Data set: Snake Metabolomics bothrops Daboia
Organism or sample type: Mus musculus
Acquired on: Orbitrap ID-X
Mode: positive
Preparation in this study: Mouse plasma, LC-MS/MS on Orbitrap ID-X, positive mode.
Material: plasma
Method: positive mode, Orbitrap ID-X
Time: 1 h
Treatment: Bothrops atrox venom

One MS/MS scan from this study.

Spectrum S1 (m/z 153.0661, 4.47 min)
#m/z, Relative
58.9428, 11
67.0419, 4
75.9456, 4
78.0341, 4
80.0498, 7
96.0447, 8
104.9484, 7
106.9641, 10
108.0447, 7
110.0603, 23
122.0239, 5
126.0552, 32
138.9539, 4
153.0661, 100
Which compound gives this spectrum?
[M+H]+ of C7H8N2O2, probably N1-Methyl-2-pyridone-5-carboxamide, Cn1cc(C(N)=O)ccc1=O. Likely class: Pyridines and derivatives.
Possible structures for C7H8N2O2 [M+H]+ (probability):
  N1-Methyl-2-pyridone-5-carboxamide, Cn1cc(C(N)=O)ccc1=O: 0.84
  1-methyl-4-oxopyridine-2-carboxamide, Cn1ccc(=O)cc1C(N)=O: 0.04
  not listed: 0.12
Peak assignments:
  78.0341 C5H4N+
  80.0498 C5H6N+
  96.0447 C5H6NO+
  108.0447 C6H6NO+
  110.0603 C6H8NO+
  122.0239 C6H4NO2+
  126.0552 C6H8NO2+
  153.0661 C7H9N2O2+ precursor
